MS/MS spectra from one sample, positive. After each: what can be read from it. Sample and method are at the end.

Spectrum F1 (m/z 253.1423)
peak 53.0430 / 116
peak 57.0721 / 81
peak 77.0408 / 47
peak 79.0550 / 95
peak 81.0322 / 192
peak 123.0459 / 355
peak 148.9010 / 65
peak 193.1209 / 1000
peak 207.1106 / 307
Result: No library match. No confident formula. Mass differences fit C2H4O2 to 193.1209. By mass alone: 79.0550 C6H7+. Retention time: 1270 s.

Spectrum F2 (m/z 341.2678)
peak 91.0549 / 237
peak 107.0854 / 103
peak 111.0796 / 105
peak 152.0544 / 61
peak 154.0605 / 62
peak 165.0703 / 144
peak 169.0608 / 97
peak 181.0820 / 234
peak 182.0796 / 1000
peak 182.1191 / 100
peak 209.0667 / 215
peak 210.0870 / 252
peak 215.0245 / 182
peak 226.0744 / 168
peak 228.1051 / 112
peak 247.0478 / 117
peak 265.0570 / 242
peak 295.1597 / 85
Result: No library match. No confident formula. By mass alone: 107.0854 C8H11+, 91.0549 C7H7+. Retention time: 1271 s.

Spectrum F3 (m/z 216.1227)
peak 69.0353 / 64
peak 70.0696 / 299
peak 71.0158 / 64
peak 71.0501 / 140 (C4H7O+)
peak 84.0801 / 164 (C5H10N+)
peak 97.0294 / 75 (C5H5O2+)
peak 99.0506 / 101
peak 126.0827 / 57
peak 126.0938 / 286
peak 128.0723 / 58
peak 129.0558 / 116 (C6H9O3+ loss of C4H9NO)
peak 133.9338 / 59
peak 180.0947 / 103
peak 198.1137 / 1000 (C10H16NO3+ loss of H2O)
peak 216.1233 / 878 (precursor)
Result: Best ion formula, uncertain: C10H18NO4+. The call may need more than this one scan. Retention time: 1250 s.

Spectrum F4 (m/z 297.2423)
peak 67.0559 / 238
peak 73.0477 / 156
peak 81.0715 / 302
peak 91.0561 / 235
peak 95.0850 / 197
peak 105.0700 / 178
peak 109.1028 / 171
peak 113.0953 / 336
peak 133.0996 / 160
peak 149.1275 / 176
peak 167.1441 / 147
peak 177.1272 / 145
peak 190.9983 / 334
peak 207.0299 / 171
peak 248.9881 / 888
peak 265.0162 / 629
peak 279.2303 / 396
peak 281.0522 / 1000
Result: Best ion formula, uncertain: C18H33O3+. Some main peaks are unassigned, so the spectrum may be mixed. Retention time: 1275 s.

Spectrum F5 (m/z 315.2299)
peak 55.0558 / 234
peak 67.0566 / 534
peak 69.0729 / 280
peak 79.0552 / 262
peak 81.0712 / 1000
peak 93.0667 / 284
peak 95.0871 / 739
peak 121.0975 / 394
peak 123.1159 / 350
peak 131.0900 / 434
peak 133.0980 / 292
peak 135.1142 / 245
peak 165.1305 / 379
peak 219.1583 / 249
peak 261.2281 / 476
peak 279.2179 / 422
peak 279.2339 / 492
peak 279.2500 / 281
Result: Best ion formula, uncertain: C21H31O2+. The call may need more than this one scan. Some main peaks are unassigned, so the spectrum may be mixed. Retention time: 1255 s.

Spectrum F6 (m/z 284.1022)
peak 140.0485 / 427 (C10H6N+)
peak 167.0585 / 1000 (C8H9NO3+•)
peak 185.0712 / 155 (C11H9N2O+ loss of C4H5NO2)
peak 195.0509 / 133
peak 238.0973 / 323 (C14H12N3O+ loss of CH2O2)
peak 284.1015 / 208 (precursor)
Result: Tentatively 2-(9H-pyrido[3,4-b]indole-3-carbonylamino)propanoic acid, CC(NC(=O)c1cc2c(cn1)[nH]c1ccccc12)C(=O)O (C15H13N3O3, [M+H]+). Retention time: 1246 s.
Candidates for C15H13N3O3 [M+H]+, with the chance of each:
2-(9H-pyrido[3,4-b]indole-3-carbonylamino)propanoic acid, CC(NC(=O)c1cc2c(cn1)[nH]c1ccccc12)C(=O)O 0.63
CC(NC(=O)c1nccc2c1[nH]c1ccccc12)C(=O)O (in silico) 0.05
something else 0.32

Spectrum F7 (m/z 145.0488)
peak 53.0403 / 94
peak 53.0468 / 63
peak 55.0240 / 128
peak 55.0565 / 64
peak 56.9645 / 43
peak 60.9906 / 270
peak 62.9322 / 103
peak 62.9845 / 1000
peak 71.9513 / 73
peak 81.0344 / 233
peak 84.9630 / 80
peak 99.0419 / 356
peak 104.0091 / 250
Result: Ion formula C6H9O4+; adduct and structure open. Retention time: 1252 s.

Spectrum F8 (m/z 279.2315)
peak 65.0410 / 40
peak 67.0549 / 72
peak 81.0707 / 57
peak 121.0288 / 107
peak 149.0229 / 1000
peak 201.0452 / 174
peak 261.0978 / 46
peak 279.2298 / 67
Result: Best ion formula, uncertain: C18H31O2+. Another ion of the same compound would help confirm this. Some main peaks are unassigned, so the spectrum may be mixed. Retention time: 1275 s.

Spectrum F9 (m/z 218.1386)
peak 55.9398 / 63
peak 84.0822 / 206
peak 126.0900 / 57
peak 128.1055 / 135
peak 156.1039 / 68
peak 182.1184 / 128 (C10H16NO2+ loss of 2 H2O)
peak 200.1294 / 1000 (C10H18NO3+ loss of H2O)
peak 218.1425 / 86
Result: Best ion formula, uncertain: C10H20NO4+. The call may need more than this one scan. Retention time: 1251 s.

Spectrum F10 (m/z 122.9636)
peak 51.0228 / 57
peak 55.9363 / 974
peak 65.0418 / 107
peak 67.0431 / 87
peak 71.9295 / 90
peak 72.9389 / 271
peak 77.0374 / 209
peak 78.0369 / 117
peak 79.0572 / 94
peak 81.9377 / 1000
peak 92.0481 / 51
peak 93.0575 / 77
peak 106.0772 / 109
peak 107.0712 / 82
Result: Reads as inorganic or metal-containing ion. Retention time: 1252 s.

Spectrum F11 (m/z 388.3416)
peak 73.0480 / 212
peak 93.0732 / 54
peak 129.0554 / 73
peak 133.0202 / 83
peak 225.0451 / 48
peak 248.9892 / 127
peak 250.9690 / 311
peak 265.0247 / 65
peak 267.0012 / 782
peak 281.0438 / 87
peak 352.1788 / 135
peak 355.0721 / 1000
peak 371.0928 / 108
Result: Reads as siloxane background ion. Retention time: 1273 s.

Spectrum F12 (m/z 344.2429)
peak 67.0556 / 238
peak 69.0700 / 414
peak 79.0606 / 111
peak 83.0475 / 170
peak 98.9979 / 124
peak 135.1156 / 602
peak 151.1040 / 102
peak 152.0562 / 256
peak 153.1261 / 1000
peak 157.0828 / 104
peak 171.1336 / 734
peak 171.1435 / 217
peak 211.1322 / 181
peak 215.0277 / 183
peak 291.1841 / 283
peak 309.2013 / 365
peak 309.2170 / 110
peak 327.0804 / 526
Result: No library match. No confident formula. By mass alone: 69.0700 C5H9+. Retention time: 1255 s.

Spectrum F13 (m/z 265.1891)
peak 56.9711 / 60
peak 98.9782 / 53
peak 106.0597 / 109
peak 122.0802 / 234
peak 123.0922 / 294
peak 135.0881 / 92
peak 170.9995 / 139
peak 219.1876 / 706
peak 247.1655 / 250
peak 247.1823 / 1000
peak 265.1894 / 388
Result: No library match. No confident formula. Retention time: 1255 s.

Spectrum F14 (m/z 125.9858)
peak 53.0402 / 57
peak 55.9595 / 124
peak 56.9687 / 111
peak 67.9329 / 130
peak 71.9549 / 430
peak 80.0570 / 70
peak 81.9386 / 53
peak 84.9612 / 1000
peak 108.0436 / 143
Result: Reads as inorganic or metal-containing ion. Retention time: 1254 s.

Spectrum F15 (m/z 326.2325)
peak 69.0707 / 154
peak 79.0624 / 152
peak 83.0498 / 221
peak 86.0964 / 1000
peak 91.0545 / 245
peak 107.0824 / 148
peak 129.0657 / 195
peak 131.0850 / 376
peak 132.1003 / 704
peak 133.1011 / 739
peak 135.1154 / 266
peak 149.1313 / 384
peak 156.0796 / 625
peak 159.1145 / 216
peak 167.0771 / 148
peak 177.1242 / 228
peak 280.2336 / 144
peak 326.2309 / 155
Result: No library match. No confident formula. By mass alone: 133.1011 C10H13+, 91.0545 C7H7+, 86.0964 C5H12N+, 83.0498 C5H7O+, 69.0707 C5H9+. Retention time: 1260 s.

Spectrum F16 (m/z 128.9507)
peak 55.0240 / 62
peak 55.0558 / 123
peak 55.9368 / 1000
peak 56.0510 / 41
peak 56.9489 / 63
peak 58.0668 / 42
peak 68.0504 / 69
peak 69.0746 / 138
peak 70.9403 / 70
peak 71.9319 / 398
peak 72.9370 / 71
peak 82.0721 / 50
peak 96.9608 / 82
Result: Reads as inorganic or metal-containing ion. Retention time: 1253 s.

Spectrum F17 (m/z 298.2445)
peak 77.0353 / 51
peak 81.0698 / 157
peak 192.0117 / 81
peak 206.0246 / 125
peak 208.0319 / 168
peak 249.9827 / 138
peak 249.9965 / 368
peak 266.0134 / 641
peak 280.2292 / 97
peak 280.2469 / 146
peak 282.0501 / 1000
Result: Best ion formula, uncertain: C18H33O3+. What was isolated is the M+1 isotope of that ion. Retention time: 1246 s.

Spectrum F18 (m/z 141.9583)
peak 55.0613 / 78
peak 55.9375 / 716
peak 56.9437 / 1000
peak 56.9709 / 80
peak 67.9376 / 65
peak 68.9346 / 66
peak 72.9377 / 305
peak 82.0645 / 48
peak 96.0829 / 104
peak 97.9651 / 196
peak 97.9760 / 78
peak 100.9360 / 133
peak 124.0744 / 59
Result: Reads as inorganic or metal-containing ion. Retention time: 1251 s.

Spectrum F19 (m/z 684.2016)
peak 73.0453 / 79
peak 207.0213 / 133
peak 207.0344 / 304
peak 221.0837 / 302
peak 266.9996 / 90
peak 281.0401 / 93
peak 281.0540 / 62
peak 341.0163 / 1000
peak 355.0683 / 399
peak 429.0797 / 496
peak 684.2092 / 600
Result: Reads as siloxane background ion. Retention time: 1257 s.

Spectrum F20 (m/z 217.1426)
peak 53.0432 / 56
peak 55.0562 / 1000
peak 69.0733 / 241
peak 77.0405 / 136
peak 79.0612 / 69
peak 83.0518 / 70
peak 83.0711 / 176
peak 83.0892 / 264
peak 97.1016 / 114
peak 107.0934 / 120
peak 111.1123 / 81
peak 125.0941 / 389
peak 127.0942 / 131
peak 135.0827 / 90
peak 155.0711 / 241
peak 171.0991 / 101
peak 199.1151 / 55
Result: Ion C11H21O4+, likely [M+H]+ of C11H20O4; structure open. Some main peaks are unassigned, so the spectrum may be mixed. Retention time: 1258 s.

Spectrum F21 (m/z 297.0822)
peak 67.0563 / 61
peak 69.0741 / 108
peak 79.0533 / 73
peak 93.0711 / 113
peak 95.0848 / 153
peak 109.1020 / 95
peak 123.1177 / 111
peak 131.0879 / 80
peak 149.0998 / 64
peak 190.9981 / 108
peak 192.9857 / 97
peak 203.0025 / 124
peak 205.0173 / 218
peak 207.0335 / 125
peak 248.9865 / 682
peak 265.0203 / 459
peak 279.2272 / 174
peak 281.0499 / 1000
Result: Reads as siloxane background ion. Retention time: 1254 s.

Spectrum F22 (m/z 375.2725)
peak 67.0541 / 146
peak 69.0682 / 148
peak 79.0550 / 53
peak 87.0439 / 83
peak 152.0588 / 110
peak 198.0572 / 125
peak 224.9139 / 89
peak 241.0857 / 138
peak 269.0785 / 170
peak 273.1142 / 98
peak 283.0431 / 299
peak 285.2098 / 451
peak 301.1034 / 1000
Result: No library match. No confident formula. By mass alone: 87.0439 C4H7O2+, 79.0550 C6H7+, 67.0541 C5H7+. Retention time: 1265 s.

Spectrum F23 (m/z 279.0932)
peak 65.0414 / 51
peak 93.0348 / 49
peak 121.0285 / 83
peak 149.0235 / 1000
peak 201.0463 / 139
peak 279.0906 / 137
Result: Ion formula C18H16OP+; adduct and structure open. Some main peaks are unassigned, so the spectrum may be mixed. Retention time: 1251 s.

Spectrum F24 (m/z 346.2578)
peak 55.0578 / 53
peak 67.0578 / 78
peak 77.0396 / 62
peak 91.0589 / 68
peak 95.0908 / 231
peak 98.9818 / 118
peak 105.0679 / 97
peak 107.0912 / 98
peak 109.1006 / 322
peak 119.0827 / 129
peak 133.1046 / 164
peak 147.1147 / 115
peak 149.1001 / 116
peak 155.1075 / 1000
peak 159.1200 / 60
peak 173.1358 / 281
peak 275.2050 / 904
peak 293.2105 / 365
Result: Ion formula C18H36NO5+; adduct and structure open. Some main peaks are unassigned, so the spectrum may be mixed. Retention time: 1272 s.

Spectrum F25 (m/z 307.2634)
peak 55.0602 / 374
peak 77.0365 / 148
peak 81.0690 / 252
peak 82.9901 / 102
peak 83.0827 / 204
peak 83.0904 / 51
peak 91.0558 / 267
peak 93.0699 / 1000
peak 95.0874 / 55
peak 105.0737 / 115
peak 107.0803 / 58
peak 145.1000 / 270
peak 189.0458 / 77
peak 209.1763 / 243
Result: Ion C20H35O2+, likely [M+H]+ of C20H34O2; structure open. Retention time: 1272 s.

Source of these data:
Source given for the study: vinegar
Mass spectrometer: Agilent 5977B,  TripleTOF5600
Sample: material: commercial vinegar
Study: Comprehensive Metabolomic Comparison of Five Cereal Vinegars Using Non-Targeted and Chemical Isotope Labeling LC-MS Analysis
